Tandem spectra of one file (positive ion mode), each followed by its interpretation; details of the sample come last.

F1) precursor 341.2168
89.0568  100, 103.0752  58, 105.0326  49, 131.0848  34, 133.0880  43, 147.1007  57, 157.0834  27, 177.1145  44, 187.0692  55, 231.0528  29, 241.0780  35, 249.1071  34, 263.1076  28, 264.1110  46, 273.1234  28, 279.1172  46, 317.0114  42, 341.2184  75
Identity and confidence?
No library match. Formula: undetermined. Fragments with one fitting formula: 147.1007 C7H15O3+, 131.0848 C10H11+, 103.0752 C5H11O2+. Retention 3.6 min.

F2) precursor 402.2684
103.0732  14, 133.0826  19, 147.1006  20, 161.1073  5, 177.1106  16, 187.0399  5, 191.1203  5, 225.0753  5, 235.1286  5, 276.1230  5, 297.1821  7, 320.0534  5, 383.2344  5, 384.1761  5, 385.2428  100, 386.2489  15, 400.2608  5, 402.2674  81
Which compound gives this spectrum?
The ion is C17H40NO9+. A better scan would help confirm this. Retention 3.7 min.

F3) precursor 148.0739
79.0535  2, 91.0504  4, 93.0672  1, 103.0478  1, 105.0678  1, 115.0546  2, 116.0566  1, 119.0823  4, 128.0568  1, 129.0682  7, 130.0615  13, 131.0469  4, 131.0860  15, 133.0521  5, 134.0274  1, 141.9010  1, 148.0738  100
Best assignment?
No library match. Formula: undetermined. Neutral losses: NH3 to 131.0469. Fragments with one fitting formula: 79.0535 C6H7+. Retention 3.6 min.

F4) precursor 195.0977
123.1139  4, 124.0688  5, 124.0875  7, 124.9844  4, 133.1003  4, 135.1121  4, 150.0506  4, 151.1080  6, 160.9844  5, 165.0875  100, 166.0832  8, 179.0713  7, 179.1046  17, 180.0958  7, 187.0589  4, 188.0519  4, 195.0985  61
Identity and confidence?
Best ion formula, uncertain: C7H11N6O+. Possibly formed in the source. (p = 0.80). Retention 3.6 min.
Assigned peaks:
- 195.0985 = C7H11N6O+ precursor
- 165.0875 = C6H9N6+ loss of CH2O

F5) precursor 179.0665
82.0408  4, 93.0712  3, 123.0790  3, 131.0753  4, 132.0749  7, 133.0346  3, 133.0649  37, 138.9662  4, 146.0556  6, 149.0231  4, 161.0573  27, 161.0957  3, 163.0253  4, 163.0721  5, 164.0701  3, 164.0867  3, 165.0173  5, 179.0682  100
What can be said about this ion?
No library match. Formula: undetermined. Retention 3.6 min.

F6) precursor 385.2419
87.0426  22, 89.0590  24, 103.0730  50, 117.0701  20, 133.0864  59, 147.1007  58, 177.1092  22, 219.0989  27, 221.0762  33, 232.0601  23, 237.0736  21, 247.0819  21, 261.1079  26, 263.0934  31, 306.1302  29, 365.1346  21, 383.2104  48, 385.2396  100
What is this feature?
Best ion formula, uncertain: C17H37O9+. Some main peaks are unassigned, so the spectrum may be mixed. Retention 3.7 min.

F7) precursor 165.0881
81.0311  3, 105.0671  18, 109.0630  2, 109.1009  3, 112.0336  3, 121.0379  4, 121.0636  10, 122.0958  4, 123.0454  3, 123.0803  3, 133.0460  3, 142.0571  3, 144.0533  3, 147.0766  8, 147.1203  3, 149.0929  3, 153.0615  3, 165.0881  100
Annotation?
Best ion formula, uncertain: C8H14NaO2+. Retention 3.6 min.

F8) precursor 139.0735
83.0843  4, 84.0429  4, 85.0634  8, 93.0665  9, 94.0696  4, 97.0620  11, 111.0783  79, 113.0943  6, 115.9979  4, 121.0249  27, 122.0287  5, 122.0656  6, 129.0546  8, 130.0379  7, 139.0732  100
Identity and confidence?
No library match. Formula: undetermined. Neutral losses: CO to 111.0783, C2H2O to 97.0620, CH2O2 to 93.0665. Fragments with one fitting formula: 83.0843 C6H11+. Retention 3.6 min.

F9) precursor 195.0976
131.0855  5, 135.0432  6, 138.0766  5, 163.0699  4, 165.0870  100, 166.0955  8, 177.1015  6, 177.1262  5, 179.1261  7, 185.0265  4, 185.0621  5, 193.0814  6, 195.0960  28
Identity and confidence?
Best ion formula, uncertain: C7H11N6O+. Possibly formed in the source. (p = 0.85). Retention 3.7 min.
Assigned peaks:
- 195.0960 = C7H11N6O+ precursor
- 165.0870 = C6H9N6+ loss of CH2O
- 138.0766 = C5H8N5+ loss of C2H3NO

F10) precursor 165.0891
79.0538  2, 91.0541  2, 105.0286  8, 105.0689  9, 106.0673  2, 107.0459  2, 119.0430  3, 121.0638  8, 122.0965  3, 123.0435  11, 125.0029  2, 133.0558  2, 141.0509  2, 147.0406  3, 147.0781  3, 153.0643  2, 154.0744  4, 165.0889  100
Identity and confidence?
Best ion formula, uncertain: C8H14NaO2+. A better scan would help confirm this. Retention 3.6 min.

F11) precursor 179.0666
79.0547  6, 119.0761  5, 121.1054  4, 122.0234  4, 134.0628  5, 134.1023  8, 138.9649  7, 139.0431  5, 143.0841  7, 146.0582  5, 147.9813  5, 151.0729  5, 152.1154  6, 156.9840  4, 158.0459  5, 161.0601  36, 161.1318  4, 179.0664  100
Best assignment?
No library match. Formula: undetermined. Retention 3.6 min.

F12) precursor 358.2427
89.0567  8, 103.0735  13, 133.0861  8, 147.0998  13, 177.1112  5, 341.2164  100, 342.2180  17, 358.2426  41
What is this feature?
The ion is C15H36NO8+. This ion alone may not settle the call. Retention 3.6 min.

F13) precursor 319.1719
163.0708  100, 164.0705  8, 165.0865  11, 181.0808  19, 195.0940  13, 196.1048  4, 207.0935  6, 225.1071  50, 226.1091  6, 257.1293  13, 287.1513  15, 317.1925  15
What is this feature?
[M+H]+ of C11H22N6O5; a weak lead is COCN(CO)c1nc(NCO)nc(N(COC)COC)n1 or something close to it. (p = 0.51). Retention 3.7 min.
Ranked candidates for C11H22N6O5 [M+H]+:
- COCN(CO)c1nc(NCO)nc(N(COC)COC)n1, p=0.30
- COCNc1nc(N(CO)COC)nc(N(CO)COC)n1, p=0.24
- other, p=0.46
Assigned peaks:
- 225.1071 = C8H13N6O2+ loss of C3H10O3
- 181.0808 = C5H13N2O5+

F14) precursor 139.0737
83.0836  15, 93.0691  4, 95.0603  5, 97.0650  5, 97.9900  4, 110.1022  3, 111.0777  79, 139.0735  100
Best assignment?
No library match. Formula: undetermined. Neutral losses: CO to 111.0777. Fragments with one fitting formula: 95.0603 C5H7N2+, 93.0691 C7H9+. Retention 3.6 min.

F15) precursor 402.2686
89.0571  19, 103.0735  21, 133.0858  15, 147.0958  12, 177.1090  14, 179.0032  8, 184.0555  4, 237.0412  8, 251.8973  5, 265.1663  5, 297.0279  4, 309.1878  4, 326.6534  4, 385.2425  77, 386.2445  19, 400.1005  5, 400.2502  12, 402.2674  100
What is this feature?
Best ion formula, uncertain: C17H40NO9+. Retention 3.7 min.

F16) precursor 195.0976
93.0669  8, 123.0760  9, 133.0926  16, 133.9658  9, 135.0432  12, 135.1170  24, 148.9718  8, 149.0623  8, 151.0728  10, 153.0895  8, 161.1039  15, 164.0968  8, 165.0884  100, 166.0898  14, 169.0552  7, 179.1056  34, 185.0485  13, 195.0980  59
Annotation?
Best ion formula, uncertain: C7H11N6O+. Possibly formed in the source. Retention 3.6 min.

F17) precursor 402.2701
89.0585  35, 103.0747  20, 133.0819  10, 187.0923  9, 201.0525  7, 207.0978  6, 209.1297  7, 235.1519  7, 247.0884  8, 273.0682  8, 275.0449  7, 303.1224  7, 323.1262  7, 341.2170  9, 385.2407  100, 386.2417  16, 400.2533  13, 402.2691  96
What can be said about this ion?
Best ion formula, uncertain: C17H40NO9+. A better scan would help confirm this. (p = 0.57). Retention 3.6 min.
Ranked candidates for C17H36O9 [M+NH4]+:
- COCCOCCOCCOCCOCCOCCOCCOCCO, p=0.30
- other, p=0.70
Assigned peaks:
- 402.2691 = C17H40NO9+ precursor
- 385.2407 = C17H37O9+ loss of NH3
- 103.0747 = C5H11O2+
- 89.0585 = C4H9O2+

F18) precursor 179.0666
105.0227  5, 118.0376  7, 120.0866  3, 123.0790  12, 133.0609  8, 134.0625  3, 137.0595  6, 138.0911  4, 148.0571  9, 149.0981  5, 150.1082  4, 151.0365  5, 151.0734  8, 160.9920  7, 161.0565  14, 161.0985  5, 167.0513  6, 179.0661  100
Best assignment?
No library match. Formula: undetermined. Neutral losses: H2O to 161.0565, CH2O2 to 133.0609. Retention 3.6 min.

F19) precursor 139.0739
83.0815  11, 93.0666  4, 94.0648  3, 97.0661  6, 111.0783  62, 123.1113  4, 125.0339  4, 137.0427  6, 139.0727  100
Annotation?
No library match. Formula: undetermined. Neutral losses: CO to 111.0783. Retention 3.6 min.

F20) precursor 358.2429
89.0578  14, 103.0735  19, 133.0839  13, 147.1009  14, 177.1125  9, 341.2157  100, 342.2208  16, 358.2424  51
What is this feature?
Best ion formula, uncertain: C15H36NO8+. This ion alone may not settle the call. (p = 0.89). Retention 3.6 min.
Assigned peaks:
- 358.2424 = C15H36NO8+ precursor
- 341.2157 = C15H33O8+ loss of NH3
- 147.1009 = C7H15O3+

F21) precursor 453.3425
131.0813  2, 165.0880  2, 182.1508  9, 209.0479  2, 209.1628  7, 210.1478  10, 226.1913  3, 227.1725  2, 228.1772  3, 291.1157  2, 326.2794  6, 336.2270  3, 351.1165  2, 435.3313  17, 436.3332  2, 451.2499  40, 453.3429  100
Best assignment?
Best ion formula, uncertain: C24H45N4O4+. Class: Lactams. (p = 0.80). Retention 3.7 min.
Assigned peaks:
- 453.3429 = C24H45N4O4+ precursor
- 435.3313 = C24H43N4O3+ loss of H2O
- 210.1478 = C12H20NO2+
- 209.1628 = C12H21N2O+
- 131.0813 = C5H11N2O2+

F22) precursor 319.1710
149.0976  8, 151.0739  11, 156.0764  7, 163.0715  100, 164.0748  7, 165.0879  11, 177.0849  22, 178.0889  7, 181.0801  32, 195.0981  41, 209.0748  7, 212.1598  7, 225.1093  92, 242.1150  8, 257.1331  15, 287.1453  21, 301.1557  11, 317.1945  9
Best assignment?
[M+H]+ of C11H22N6O5; a weak lead is COCN(CO)c1nc(NCO)nc(N(COC)COC)n1 or something close to it. (p = 0.51). Retention 3.7 min.
Ranked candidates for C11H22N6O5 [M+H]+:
- COCN(CO)c1nc(NCO)nc(N(COC)COC)n1, p=0.30
- COCNc1nc(N(CO)COC)nc(N(CO)COC)n1, p=0.24
- other, p=0.46
Assigned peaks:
- 287.1453 = C10H19N6O4+ loss of CH4O
- 257.1331 = C9H17N6O3+ loss of C2H6O2
- 225.1093 = C10H15N3O3+•
- 195.0981 = C9H13N3O2+•
- 181.0801 = C5H13N2O5+
- 177.0849 = C6H13N2O4+
- 165.0879 = C6H9N6+
- 163.0715 = C6H7N6+
- 156.0764 = C6H10N3O2+

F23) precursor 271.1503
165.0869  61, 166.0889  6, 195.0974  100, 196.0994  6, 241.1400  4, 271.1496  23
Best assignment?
Best ion formula, uncertain: C10H19N6O3+. This ion alone may not settle the call. (p = 0.85). Retention 3.7 min.
Assigned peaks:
- 271.1496 = C10H19N6O3+ precursor
- 241.1400 = C9H17N6O2+ loss of CH2O
- 195.0974 = C7H11N6O+ loss of C3H8O2
- 165.0869 = C6H9N6+

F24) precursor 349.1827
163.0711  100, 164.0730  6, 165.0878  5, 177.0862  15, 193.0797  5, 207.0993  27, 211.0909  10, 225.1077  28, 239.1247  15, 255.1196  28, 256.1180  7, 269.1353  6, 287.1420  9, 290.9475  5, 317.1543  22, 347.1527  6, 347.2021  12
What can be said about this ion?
[M+H]+ of C12H24N6O6; a weak lead is COCN(CO)c1nc(N(CO)CO)nc(N(COC)COC)n1 or something close to it. Class: Organonitrogen compounds. (p = 0.52). Retention 3.7 min.
Ranked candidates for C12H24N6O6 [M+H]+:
- COCN(CO)c1nc(N(CO)COC)nc(N(CO)COC)n1, p=0.30
- COCN(CO)c1nc(N(CO)CO)nc(N(COC)COC)n1, p=0.26
- other, p=0.44
Assigned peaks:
- 317.1543 = C11H21N6O5+ loss of CH4O
- 255.1196 = C11H17N3O4+•
- 239.1247 = C11H17N3O3+•
- 211.0909 = C6H15N2O6+
- 207.0993 = C10H13N3O2+•
- 193.0797 = C6H13N2O5+
- 165.0878 = C6H9N6+

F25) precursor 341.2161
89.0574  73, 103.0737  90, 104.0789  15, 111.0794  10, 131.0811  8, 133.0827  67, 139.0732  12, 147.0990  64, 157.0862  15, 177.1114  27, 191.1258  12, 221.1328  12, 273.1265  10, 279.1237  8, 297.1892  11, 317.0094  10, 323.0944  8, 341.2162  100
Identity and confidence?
Best ion formula, uncertain: C15H33O8+. A better scan would help confirm this. Some main peaks are unassigned, so the spectrum may be mixed. Retention 3.6 min.

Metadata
Organism listed for the study: Sediment community
Mass spectrometer: maXis
Method: maXis
Material: sediment extract
Extract: ethyl acetate
Study: Standards and Controls Relating to Belizean Sediment Metabolome Analysis
Repository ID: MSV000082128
